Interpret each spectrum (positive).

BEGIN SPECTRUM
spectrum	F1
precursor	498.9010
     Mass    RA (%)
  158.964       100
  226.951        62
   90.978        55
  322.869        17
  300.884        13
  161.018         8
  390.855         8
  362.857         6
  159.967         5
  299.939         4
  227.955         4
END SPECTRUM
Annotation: Probably not a sample metabolite as such: salt cluster ion, C7H3O10F6Na6+. Elutes at 0.2 min.

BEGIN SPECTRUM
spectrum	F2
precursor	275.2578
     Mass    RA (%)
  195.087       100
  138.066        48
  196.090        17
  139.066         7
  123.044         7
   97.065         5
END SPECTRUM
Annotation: Formula: undetermined. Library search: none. Elutes at 0.7 min.

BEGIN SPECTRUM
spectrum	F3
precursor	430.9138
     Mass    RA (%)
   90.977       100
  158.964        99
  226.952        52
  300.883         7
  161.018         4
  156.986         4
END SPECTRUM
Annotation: Probably not a sample metabolite as such: salt cluster ion, C6H6O12Na7+. Elutes at 0.2 min.

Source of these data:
Instrument: maXis
Preparation in this study: C18 reversed-phase UHPLC with Bruker maXis Impact, positive polarity LC-MS/MS.
Run type: standard
Material: standard mix
Data set: Rat Pelvic Floor Muscles Test Dataset Upload 2
MassIVE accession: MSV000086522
